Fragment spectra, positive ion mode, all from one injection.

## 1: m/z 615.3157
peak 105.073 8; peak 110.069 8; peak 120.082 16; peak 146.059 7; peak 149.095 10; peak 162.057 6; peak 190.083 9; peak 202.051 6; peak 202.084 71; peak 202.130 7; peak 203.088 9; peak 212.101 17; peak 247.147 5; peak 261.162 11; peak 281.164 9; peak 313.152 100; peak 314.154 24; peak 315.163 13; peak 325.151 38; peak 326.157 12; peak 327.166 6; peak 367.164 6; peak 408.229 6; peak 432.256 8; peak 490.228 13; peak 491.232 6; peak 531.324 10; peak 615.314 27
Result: Assigned ions: 212.101 C7H15N3NaO3+, 202.084 C10H13NNaO2+. Tentatively Urobilinogen, CCC1=C(C)C(Cc2[nH]c(Cc3[nH]c(CC4NC(=O)C(C)=C4CC)c(C)c3CCC(=O)O)c(CCC(=O)O)c2C)NC1=O (C33H44N4O6, [M+Na]+). Class: Tetrapyrroles and derivatives. RT 2.8 min.
Possible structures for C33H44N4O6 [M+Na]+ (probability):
Urobilinogen, CCC1=C(C)C(Cc2[nH]c(Cc3[nH]c(CC4NC(=O)C(C)=C4CC)c(C)c3CCC(=O)O)c(CCC(=O)O)c2C)NC1=O (0.53)
CCC1=C(C)C(Cc2[nH]c(Cc3[nH]c(CC4NC(=O)C(CC)=C4C)c(C)c3CCC(=O)O)c(CCC(=O)O)c2C)NC1=O (0.16)
not listed (0.31)

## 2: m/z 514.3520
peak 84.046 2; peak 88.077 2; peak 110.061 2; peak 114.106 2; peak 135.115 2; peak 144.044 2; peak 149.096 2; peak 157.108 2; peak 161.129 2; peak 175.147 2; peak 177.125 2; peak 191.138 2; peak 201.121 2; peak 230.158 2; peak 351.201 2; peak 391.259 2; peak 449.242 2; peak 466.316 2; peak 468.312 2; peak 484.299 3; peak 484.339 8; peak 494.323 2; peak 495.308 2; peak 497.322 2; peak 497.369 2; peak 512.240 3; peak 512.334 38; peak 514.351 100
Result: Low-mass fragments fit 110.061 C6H8NO+, 88.077 C4H10NO+. RT 2.9 min.

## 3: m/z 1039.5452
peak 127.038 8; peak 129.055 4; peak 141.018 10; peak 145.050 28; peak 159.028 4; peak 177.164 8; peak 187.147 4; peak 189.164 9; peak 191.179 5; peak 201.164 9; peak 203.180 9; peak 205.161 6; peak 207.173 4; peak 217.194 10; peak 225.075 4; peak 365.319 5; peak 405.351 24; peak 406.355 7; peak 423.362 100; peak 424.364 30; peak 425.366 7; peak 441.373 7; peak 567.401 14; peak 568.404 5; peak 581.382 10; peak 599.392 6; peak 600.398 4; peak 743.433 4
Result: Peaks explained: 581.382 C36H53O6+, 423.362 C30H47O+, 405.351 C30H45+, 217.194 C16H25+, 145.050 C6H9O4+, 141.018 C6H5O4+. [M+H]+ of C53H82O20; probably 3-Rha(1-2)Ara(1-2)GluA-22-DDMP Soyasaponenol B (NMR), CC1=C(O)C(=O)CC(OC2CC(C)(C)CC3C4=CCC5C6(C)CCC(OC7OC(C(=O)O)C(O)C(O)C7OC7OCC(O)C(O)C7OC7OC(C)C(O)C(O)C7O)C(C)(CO)C6CCC5(C)C4(C)CCC23C)O1 or a near isomer. RT 2.8 min.
Possible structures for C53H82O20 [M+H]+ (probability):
3-Rha(1-2)Ara(1-2)GluA-22-DDMP Soyasaponenol B (NMR), CC1=C(O)C(=O)CC(OC2CC(C)(C)CC3C4=CCC5C6(C)CCC(OC7OC(C(=O)O)C(O)C(O)C7OC7OCC(O)C(O)C7OC7OC(C)C(O)C(O)C7O)C(C)(CO)C6CCC5(C)C4(C)CCC23C)O1 (0.80)
not listed (0.20)

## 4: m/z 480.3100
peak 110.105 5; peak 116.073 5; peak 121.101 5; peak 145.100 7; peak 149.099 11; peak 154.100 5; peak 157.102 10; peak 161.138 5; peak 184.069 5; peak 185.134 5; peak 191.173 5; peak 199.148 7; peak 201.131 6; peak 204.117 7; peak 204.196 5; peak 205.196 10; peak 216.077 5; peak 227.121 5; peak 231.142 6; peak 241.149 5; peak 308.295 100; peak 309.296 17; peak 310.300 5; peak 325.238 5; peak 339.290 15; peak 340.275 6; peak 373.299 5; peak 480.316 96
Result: Precursor loses C2H8NO4P to 339.290. Low-mass fragments fit 157.102 C12H13+. RT 3.6 min.

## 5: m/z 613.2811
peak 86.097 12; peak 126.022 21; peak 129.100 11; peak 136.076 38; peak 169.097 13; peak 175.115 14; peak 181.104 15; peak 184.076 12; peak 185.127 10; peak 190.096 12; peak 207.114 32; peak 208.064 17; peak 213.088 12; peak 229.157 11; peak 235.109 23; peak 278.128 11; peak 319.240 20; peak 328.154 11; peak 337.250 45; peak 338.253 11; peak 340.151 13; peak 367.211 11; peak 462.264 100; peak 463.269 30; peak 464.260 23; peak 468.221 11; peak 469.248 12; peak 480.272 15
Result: [M+NH4]+ of C26H45NO10S2; a weak lead is 3-Sulfocholyltaurine, CC(CCC(=O)NCCS(=O)(=O)O)C1CCC2C3C(O)CC4CC(OS(=O)(=O)O)CCC4(C)C3CC(O)C12C or something close to it. Class: Steroids and steroid derivatives. A better scan would help confirm this. RT 2.2 min.
Possible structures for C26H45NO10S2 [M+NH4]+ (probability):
3-Sulfocholyltaurine, CC(CCC(=O)NCCS(=O)(=O)O)C1CCC2C3C(O)CC4CC(OS(=O)(=O)O)CCC4(C)C3CC(O)C12C (0.25)
CC(CCC(=O)NCCS(=O)(=O)O)C1CCC2C3C(OS(=O)(=O)O)CC4CC(O)CCC4(C)C3CC(O)C12C (0.12)
CC(CCC(=O)NCCS(=O)(=O)O)C1CCC2C3C(O)CC4CC(O)CCC4(C)C3CC(OS(=O)(=O)O)C12C (in silico) (0.03)
not listed (0.60)

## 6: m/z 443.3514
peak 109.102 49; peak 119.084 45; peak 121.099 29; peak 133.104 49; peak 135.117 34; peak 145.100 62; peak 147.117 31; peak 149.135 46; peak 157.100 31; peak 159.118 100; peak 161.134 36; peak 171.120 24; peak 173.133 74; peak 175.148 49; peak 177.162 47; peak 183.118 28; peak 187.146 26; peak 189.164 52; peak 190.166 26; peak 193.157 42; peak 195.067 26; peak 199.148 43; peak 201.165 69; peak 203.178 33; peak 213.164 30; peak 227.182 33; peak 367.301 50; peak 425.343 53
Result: Precursor loses H2O to 425.343. Main product ions: 425.343 C29H45O2+, 367.301 C26H39O+, 201.165 C15H21+, 189.164 C14H21+, 173.133 C13H17+, 145.100 C11H13+. Ion formula C29H47O3+; adduct and structure open. RT 3.9 min.

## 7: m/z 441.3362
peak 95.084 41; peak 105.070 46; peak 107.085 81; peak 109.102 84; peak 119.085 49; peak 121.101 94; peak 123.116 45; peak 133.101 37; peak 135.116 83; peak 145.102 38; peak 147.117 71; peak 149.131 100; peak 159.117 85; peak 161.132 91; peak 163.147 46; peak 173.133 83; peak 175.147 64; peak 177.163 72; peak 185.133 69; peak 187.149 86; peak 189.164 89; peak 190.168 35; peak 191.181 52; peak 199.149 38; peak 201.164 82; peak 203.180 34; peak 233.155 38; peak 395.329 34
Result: Precursor loses CH2O2 to 395.329. Ion formula C29H45O3+; adduct and structure open. A better scan would help confirm this. RT 3.5 min.

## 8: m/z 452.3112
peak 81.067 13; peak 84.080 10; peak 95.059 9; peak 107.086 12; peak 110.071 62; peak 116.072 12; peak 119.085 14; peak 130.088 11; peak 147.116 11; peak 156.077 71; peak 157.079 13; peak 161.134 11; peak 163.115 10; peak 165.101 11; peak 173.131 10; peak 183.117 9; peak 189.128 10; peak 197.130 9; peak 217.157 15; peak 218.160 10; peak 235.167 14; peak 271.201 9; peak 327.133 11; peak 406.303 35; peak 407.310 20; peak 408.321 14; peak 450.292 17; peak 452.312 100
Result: Precursor loses CO2 to 408.321. Assigned ions: 408.321 C23H42N3O3+, 156.077 C6H10N3O2+, 110.071 C5H8N3+. Ion formula probably C24H42N3O5+. RT 2.3 min.
Possible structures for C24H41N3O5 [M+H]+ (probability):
O=C(O)CCCCCCCCCCCCCCCCC(=O)NC(Cc1cnc[nH]1)C(=O)O (in silico) (0.11)
not listed (0.89)

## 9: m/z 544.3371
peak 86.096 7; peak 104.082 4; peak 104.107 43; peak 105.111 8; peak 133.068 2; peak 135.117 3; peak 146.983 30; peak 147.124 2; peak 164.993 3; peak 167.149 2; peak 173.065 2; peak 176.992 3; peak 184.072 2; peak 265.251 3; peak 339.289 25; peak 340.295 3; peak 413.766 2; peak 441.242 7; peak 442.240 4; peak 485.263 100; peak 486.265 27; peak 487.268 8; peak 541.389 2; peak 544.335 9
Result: Precursor loses C3H9N to 485.263. Fragments: 485.263 C23H43NaO7P+, 339.289 C21H39O3+, 146.983 C2H5NaO4P+, 104.107 C5H14NO+. Ion C26H52NNaO7P+, likely [M+Na]+ of C26H52NO7P; structure open. Class: Glycerophospholipids. RT 3.8 min.

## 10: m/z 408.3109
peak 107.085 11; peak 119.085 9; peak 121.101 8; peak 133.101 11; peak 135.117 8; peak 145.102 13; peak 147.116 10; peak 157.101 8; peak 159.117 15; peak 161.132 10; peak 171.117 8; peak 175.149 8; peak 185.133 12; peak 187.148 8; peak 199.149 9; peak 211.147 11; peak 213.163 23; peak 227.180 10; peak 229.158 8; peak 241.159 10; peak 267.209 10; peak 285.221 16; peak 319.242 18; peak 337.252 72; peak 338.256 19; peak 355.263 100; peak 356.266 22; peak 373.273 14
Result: Precursor loses H2O + NH3 to 373.273. Assigned ions: 355.263 C24H35O2+, 337.252 C24H33O+, 319.242 C24H31+, 213.163 C16H21+. [M+NH4]+ of C24H38O4; a weak lead is 7alpha-hydroxy-3-oxo-5beta-cholan-24-oate, CC(CCC(=O)O)C1CCC2C3C(O)CC4CC(=O)CCC4(C)C3CCC12C or something close to it. Class: Steroids and steroid derivatives. RT 3.3 min.
Possible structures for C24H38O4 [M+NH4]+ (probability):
7alpha-hydroxy-3-oxo-5beta-cholan-24-oate, CC(CCC(=O)O)C1CCC2C3C(O)CC4CC(=O)CCC4(C)C3CCC12C (0.40)
12alpha-hydroxy-3-oxo-5beta-cholan-24-oate, CC(CCC(=O)O)C1CCC2C3CCC4CC(=O)CCC4(C)C3CC(O)C12C (0.24)
3beta-Hydroxy-11-oxo-5beta-cholan-24-oic Acid, CC(CCC(=O)O)C1CCC2C3CCC4CC(O)CCC4(C)C3C(=O)CC12C (0.06)
CC(CCC(=O)O)C1CCC2C3CC(=O)C4CC(O)CCC4(C)C3CCC12C (0.05)
not listed (0.25)

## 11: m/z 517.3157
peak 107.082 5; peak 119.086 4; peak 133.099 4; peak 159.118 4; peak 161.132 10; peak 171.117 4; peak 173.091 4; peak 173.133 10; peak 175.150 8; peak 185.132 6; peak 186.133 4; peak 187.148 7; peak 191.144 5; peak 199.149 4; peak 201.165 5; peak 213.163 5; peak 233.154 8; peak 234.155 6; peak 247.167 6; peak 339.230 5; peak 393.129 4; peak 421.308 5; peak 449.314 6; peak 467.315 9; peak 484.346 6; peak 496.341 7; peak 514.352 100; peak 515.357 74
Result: Ion formula probably C30H45O7+. A better scan would help confirm this. Much of the strong signal is not assigned to this ion. RT 2.7 min.

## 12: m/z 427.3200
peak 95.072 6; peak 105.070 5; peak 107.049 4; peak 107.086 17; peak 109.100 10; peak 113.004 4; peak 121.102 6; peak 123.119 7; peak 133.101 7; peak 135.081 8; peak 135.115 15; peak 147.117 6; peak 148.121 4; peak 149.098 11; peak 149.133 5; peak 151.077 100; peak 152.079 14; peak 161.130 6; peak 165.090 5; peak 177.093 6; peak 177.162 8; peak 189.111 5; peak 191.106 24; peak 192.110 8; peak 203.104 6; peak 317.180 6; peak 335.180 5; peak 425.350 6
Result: Peaks explained: 191.106 C12H15O2+, 177.162 C13H21+, 135.081 C9H11O+, 133.101 C10H13+, 109.100 C8H13+, 107.086 C8H11+. Ion formula C28H43O3+; adduct and structure open. RT 4.4 min.

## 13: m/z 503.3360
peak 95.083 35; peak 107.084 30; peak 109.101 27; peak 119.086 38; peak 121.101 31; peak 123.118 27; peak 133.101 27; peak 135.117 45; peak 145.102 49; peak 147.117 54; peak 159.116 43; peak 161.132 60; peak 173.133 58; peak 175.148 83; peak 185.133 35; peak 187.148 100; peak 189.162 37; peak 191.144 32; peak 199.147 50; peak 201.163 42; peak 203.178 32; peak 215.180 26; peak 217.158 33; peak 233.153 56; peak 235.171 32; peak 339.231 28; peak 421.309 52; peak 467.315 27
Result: Precursor loses 2 H2O to 467.315. Main product ions: 233.153 C15H21O2+, 187.148 C14H19+, 175.148 C13H19+, 173.133 C13H17+, 161.132 C12H17+, 147.117 C11H15+. [M+H]+ of C30H46O6; probably ilexgeninA, CC1CCC2(C(=O)O)CCC3(C)C(=CCC4C5(C)CCC(O)C(C)(C(=O)O)C5CCC43C)C2C1(C)O or a near isomer. Class: Prenol lipids. RT 2.8 min.
Possible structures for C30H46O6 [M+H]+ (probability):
ilexgeninA, CC1CCC2(C(=O)O)CCC3(C)C(=CCC4C5(C)CCC(O)C(C)(C(=O)O)C5CCC43C)C2C1(C)O (0.11)
16-Hydroxygypsogenic acid, CC1(C)CCC2(C(=O)O)C(O)CC3(C)C(=CCC4C5(C)CCC(O)C(C)(C(=O)O)C5CCC43C)C2C1 (0.05)
not listed (0.84)

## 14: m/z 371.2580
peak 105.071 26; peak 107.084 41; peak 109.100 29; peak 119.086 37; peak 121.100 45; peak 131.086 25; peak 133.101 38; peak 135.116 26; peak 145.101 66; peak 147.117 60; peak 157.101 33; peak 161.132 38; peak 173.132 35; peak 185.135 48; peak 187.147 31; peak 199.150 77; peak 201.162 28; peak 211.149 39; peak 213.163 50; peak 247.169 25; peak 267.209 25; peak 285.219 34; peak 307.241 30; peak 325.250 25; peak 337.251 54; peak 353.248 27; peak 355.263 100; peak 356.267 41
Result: Precursor loses H2O to 353.248, CH2O2 + H2O to 307.241. Assigned ions: 213.163 C16H21+, 147.117 C11H15+, 145.101 C11H13+, 107.084 C8H11+. Ion formula C24H35O3+; adduct and structure open. Class: Steroids and steroid derivatives. RT 3.1 min.

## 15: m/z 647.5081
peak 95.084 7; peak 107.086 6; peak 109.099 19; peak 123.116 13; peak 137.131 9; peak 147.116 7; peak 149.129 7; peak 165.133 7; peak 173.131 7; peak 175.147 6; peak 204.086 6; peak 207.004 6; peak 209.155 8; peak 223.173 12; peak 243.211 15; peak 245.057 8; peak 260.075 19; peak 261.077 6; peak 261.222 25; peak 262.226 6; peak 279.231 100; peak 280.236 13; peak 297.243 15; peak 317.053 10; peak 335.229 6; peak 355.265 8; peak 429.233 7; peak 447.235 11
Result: Main product ions: 297.243 C18H33O3+, 279.231 C18H31O2+, 261.222 C18H29O+, 243.211 C18H27+, 137.131 C10H17+, 123.116 C9H15+. Ion formula probably C36H71O9+. RT 3.3 min.
Possible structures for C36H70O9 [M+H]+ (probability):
O=C(O)CCCCCCCC(O)C(O)CCCCCCCCOC(=O)CCCCCCCC(O)C(O)CCCCCCCCO (0.22)
not listed (0.78)

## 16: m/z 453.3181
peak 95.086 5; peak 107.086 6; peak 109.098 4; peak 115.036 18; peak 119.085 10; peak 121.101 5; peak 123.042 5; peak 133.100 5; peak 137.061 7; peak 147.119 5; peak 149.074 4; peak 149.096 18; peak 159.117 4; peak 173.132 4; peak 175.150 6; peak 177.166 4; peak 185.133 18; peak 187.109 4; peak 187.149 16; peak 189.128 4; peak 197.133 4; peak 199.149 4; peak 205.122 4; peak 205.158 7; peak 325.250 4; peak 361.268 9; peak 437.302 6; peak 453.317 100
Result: Low-mass fragments fit 159.117 C12H15+, 121.101 C9H13+, 119.085 C9H11+, 107.086 C8H11+, 95.086 C7H11+. RT 4.0 min.

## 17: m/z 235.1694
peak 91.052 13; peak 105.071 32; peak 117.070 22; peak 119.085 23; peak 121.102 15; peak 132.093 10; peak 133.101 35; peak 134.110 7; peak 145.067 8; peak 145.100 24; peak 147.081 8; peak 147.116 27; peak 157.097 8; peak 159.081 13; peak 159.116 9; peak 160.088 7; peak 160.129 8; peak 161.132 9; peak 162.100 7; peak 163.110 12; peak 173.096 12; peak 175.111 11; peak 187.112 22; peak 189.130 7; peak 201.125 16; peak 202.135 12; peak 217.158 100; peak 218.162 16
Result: Fragments: 217.158 C15H21O+, 133.101 C10H13+. Ion C15H23O2+, likely [M+H]+ of C15H22O2; structure open. RT 4.0 min.

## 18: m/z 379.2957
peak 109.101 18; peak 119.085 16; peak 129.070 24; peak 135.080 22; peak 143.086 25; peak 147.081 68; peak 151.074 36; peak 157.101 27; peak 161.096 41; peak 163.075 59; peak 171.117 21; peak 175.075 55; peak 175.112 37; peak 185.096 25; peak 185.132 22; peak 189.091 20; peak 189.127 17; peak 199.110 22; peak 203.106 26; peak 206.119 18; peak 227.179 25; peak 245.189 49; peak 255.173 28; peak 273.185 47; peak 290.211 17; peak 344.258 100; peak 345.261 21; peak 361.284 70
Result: Precursor loses H2O to 361.284, H2O + NH3 to 344.258. Candidate ion formulas, none certain: C22H39N2O3+ 0.88. Top candidate: [M+H]+ of C22H38N2O3. Assuming C22H39N2O3+: fragments: 361.284 C22H37N2O2+, 344.258 C22H34NO2+, 245.189 C17H25O+, 175.075 C11H11O2+, 163.075 C10H11O2+, 147.081 C10H11O+. RT 2.4 min.

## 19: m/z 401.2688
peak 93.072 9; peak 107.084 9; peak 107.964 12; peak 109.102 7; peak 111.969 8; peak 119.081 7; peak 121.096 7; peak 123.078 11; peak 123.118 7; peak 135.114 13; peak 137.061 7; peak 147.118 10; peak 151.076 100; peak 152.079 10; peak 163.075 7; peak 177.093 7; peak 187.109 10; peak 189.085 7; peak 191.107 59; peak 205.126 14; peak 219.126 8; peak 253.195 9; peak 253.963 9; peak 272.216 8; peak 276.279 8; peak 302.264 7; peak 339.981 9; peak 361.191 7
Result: Main product ions: 253.195 C19H25+, 191.107 C12H15O2+, 151.076 C9H11O2+, 147.118 C11H15+, 123.118 C9H15+, 107.084 C8H11+. Ion C25H37O4+, likely [M+H]+ of C25H36O4; structure open. RT 4.4 min.
Possible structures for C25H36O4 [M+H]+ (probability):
11'-carboxy-gamma-tocotrienol, CC(=CCCC1(C)CCc2cc(O)c(C)c(C)c2O1)CCC=C(C)CCC(=O)O (0.23)
CCOC(=O)C(=CCCC(C)=CCc1cc(OC)ccc1OC)CCC=C(C)C (0.03)
not listed (0.74)

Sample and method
Source: Mus musculus
Instrument: impact
Genotype: ApoE knockout
Material: feces
Project: ApoE-Knockout Mice Hypoxia Antibiotics
